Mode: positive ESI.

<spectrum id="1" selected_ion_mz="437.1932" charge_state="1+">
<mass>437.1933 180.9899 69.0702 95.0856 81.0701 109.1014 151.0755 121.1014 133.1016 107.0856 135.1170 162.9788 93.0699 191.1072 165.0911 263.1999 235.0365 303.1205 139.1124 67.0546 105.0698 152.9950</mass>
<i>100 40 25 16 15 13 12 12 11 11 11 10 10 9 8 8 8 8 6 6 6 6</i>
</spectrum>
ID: Best ion formula, uncertain: C24H30NaO6+. Confidence 0.71. Retention 5.2 min.
Peak assignments: 67.0546: C5H7+; 69.0702: C5H9+; 81.0701: C6H9+; 93.0699: C7H9+; 95.0856: C7H11+; 105.0698: C8H9+; 107.0856: C8H11+; 109.1014: C8H13+; 121.1014: C9H13+; 133.1016: C10H13+; 135.1170: C10H15+; 139.1124: C9H15O+; 151.0755: C9H11O2+; 165.0911: C10H13O2+; 191.1072: C12H15O2+; 235.0365: C13H8NaO3+; 263.1999: C17H27O2+ (C7H3NaO4 lost); 303.1205: C15H20NaO5+ (C9H10O lost); 437.1933: C24H30NaO6+ precursor

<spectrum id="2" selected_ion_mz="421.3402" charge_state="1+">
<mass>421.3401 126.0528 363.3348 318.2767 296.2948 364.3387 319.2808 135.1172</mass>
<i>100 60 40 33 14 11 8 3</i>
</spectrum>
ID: [M+Na]+ of C23H46N2O3; a weak lead is pendecamaine, CCCCCCCCCCCCCCCC(=O)NCCC[N+](C)(C)CC(=O)[O-] or something close to it. Confidence 0.69. Retention 5.2 min.
Peak assignments: 126.0528: C4H9NNaO2+; 135.1172: C10H15+; 296.2948: C19H38NO+ (C4H8NNaO2 lost); 318.2767: C19H37NNaO+ (C4H9NO2 lost); 363.3348: C21H44N2NaO+ (C2H2O2 lost); 421.3401: C23H46N2NaO3+ precursor
Candidates for C23H46N2O3 [M+Na]+, with the chance of each: 0.69 pendecamaine, CCCCCCCCCCCCCCCC(=O)NCCC[N+](C)(C)CC(=O)[O-]; 0.31 something else

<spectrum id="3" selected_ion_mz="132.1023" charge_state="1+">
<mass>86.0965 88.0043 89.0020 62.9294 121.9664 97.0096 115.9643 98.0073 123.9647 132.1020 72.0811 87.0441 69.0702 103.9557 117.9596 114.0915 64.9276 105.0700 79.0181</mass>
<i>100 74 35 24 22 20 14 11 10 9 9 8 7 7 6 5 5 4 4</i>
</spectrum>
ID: [M+H]+ of C6H13NO2; a weak lead is Leucine, CC(C)CC(N)C(=O)O or something close to it. Much of the strong signal is not assigned to this ion. Retention 5.1 min.

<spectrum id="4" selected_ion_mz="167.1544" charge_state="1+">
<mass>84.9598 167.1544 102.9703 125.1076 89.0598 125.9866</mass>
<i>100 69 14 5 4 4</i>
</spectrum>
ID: Best ion formula, uncertain: C10H19N2+. This spectrum alone may not be enough to confirm it. Much of the strong signal is not assigned to this ion. Retention 5.2 min.

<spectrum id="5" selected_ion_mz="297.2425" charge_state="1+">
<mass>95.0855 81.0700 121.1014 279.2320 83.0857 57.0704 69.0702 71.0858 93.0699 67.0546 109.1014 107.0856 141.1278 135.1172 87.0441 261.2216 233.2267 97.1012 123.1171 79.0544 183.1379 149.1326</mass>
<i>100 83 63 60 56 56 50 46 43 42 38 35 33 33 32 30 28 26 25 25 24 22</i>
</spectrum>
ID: Tentatively the lipid FA 18:1;O2 (C18H34O4, [M+H-H2O]+). Confidence 0.53. Retention 5.2 min.
Peak assignments: 57.0704: C4H9+; 67.0546: C5H7+; 69.0702: C5H9+; 71.0858: C5H11+; 79.0544: C6H7+; 81.0700: C6H9+; 83.0857: C6H11+; 87.0441: C4H7O2+; 93.0699: C7H9+; 95.0855: C7H11+; 97.1012: C7H13+; 107.0856: C8H11+ (C10H22O3 lost); 109.1014: C8H13+ (C10H20O3 lost); 121.1014: C9H13+ (C9H20O3 lost); 123.1171: C9H15+ (C9H18O3 lost); 135.1172: C10H15+ (C8H18O3 lost); 141.1278: C9H17O+ (C9H16O2 lost); 149.1326: C11H17+ (C7H16O3 lost); 183.1379: C11H19O2+ (C7H14O lost); 233.2267: C17H29+ (CH2O2 + H2O lost); 261.2216: C18H29O+ (2 H2O lost); 279.2320: C18H31O2+ (H2O lost)

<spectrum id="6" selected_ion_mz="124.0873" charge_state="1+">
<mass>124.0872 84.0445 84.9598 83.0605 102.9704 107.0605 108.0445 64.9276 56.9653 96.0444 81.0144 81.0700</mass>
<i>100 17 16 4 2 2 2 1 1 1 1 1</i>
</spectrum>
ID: Best ion formula, uncertain: C6H10N3+. This spectrum alone may not be enough to confirm it. Retention 5.3 min.

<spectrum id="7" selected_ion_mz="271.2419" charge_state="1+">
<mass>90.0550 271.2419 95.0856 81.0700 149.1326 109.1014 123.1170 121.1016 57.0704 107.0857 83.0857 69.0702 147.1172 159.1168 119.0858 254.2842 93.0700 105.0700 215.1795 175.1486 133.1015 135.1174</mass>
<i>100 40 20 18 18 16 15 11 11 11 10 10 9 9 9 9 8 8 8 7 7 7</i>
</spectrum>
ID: Ion formula C20H31+; adduct and structure open. Confidence 0.98. Retention 5.2 min.
Peak assignments: 57.0704: C4H9+; 69.0702: C5H9+; 81.0700: C6H9+ (C14H22 lost); 83.0857: C6H11+ (C14H20 lost); 93.0700: C7H9+ (C13H22 lost); 95.0856: C7H11+ (C13H20 lost); 105.0700: C8H9+ (C12H22 lost); 107.0857: C8H11+ (C12H20 lost); 109.1014: C8H13+ (C12H18 lost); 119.0858: C9H11+ (C11H20 lost); 121.1016: C9H13+ (C11H18 lost); 123.1170: C9H15+ (C11H16 lost); 133.1015: C10H13+ (C10H18 lost); 135.1174: C10H15+ (C10H16 lost); 147.1172: C11H15+ (C9H16 lost); 149.1326: C11H17+ (C9H14 lost); 159.1168: C12H15+ (C8H16 lost); 175.1486: C13H19+ (C7H12 lost); 215.1795: C16H23+ (C4H8 lost); 271.2419: C20H31+ precursor

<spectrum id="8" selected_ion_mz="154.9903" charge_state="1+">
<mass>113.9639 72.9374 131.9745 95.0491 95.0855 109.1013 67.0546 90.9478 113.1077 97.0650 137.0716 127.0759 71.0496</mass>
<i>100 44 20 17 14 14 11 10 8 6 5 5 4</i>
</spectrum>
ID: Likely iron adduct ion: FeC4H7N2O+. Confidence 0.96. Retention 5.2 min.

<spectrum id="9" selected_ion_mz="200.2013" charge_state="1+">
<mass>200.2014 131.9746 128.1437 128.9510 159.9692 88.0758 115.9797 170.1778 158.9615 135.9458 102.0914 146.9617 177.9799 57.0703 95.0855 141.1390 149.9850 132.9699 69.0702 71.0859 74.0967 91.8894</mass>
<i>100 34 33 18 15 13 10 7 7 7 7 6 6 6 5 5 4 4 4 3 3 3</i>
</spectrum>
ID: Ion C12H26NO+, likely [M+H]+ of C12H25NO; structure open. Retention 5.2 min.

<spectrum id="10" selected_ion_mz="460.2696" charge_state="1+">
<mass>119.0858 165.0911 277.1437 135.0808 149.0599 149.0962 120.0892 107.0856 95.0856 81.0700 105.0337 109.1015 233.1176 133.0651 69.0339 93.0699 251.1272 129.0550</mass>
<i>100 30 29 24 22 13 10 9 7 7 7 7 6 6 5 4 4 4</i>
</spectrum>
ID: Best ion formula, uncertain: C26H38NO6+. Confidence 0.83. Retention 5.2 min.
Peak assignments: 69.0339: C4H5O+; 81.0700: C6H9+; 93.0699: C7H9+; 95.0856: C7H11+; 105.0337: C7H5O+; 107.0856: C8H11+; 109.1015: C8H13+; 119.0858: C9H11+; 129.0550: C6H9O3+; 133.0651: C9H9O+; 135.0808: C9H11O+; 149.0599: C9H9O2+; 149.0962: C10H13O+; 165.0911: C10H13O2+; 233.1176: C14H17O3+; 251.1272: C14H19O4+; 277.1437: C16H21O4+ (C10H17NO2 lost)

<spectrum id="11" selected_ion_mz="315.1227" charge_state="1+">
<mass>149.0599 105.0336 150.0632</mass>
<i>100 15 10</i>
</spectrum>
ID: Likely Diethylene glycol dibenzoate, O=C(OCCOCCOC(=O)c1ccccc1)c1ccccc1 (C18H18O5, [M+H]+). Confidence 0.84. Retention 5.2 min.
Peak assignments: 105.0336: C7H5O+ benzoyl; 149.0599: C9H9O2+ (C9H10O3 lost)
Candidates for C18H18O5 [M+H]+, with the chance of each: 0.84 Diethylene glycol dibenzoate, O=C(OCCOCCOC(=O)c1ccccc1)c1ccccc1; 0.16 something else

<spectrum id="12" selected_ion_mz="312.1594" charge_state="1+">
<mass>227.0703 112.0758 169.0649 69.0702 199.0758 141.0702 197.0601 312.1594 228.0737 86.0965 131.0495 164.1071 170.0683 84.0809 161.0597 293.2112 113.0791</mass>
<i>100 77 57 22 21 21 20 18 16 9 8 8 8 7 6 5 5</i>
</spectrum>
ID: Likely Piperettine, O=C(C=CC=CC=Cc1ccc2c(c1)OCO2)N1CCCCC1 (C19H21NO3, [M+H]+). Confidence 0.72. Retention 5.1 min.
Peak assignments: 69.0702: C5H9+; 84.0809: C5H10N+ tetrahydropyridinium (piperidine type); 86.0965: C5H12N+; 112.0758: C6H10NO+; 131.0495: C9H7O+ (C10H15NO2 lost); 141.0702: C11H9+ (C8H13NO3 lost); 161.0597: C10H9O2+ (C9H13NO lost); 164.1071: C10H14NO+ (C9H8O2 lost); 169.0649: C12H9O+ (C7H13NO2 lost); 197.0601: C13H9O2+ (C6H13NO lost); 199.0758: C13H11O2+ (C6H11NO lost); 227.0703: C14H11O3+ (C5H11N lost); 312.1594: C19H22NO3+ precursor
Candidates for C19H21NO3 [M+H]+, with the chance of each: 0.72 Piperettine, O=C(C=CC=CC=Cc1ccc2c(c1)OCO2)N1CCCCC1; 0.28 something else

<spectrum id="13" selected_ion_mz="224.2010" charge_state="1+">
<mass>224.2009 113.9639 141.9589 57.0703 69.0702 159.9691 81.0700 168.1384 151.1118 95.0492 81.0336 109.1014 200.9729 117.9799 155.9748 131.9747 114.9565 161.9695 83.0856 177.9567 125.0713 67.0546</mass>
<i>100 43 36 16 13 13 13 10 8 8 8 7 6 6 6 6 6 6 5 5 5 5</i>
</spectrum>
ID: Ion formula C14H26NO+; adduct and structure open. Retention 5.2 min.

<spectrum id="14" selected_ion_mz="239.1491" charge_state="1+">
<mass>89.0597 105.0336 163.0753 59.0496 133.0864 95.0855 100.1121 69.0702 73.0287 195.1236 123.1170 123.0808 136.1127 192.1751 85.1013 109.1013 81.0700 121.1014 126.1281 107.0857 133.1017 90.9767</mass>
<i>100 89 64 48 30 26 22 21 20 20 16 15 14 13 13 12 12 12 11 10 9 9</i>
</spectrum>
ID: Likely pentaethylene glycol, OCCOCCOCCOCCOCCO (C10H22O6, [M+H]+). This scan alone may not settle the call. Confidence 0.79. Retention 5.3 min.
Peak assignments: 59.0496: C3H7O+ (C7H16O5 lost); 69.0702: C5H9+ (C5H14O6 lost); 73.0287: C3H5O2+ (C7H18O4 lost); 81.0700: C6H9+ (C4H14O6 lost); 85.1013: C6H13+ (C4H10O6 lost); 89.0597: C4H9O2+ (C6H14O4 lost); 95.0855: C7H11+ (C3H12O6 lost); 105.0336: C7H5O+ (C3H18O5 lost); 107.0857: C8H11+ (C2H12O6 lost); 109.1013: C8H13+ (C2H10O6 lost); 121.1014: C9H13+ (CH10O6 lost); 123.0808: C8H11O+ (C2H12O5 lost); 123.1170: C9H15+ (CH8O6 lost); 133.0864: C6H13O3+ (C4H10O3 lost); 195.1236: C8H19O5+ (C2H4O lost)
Candidates for C10H22O6 [M+H]+, with the chance of each: 0.79 pentaethylene glycol, OCCOCCOCCOCCOCCO; 0.21 something else

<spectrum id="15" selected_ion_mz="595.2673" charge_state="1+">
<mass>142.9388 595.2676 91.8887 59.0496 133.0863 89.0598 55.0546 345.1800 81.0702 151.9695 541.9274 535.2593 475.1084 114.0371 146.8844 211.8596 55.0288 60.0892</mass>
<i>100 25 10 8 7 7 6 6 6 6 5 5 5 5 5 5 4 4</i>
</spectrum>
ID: By mass alone: 133.0863 C6H13O3+, 89.0598 C4H9O2+, 81.0702 C6H9+, 59.0496 C3H7O+, 55.0546 C4H7+. Retention 5.2 min.

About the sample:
Organism or sample type: Homo sapiens
MS platform: Q Exactive
Study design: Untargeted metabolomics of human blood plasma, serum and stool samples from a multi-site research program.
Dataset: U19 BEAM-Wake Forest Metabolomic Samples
Keywords: Serum, Plasma, Fecal
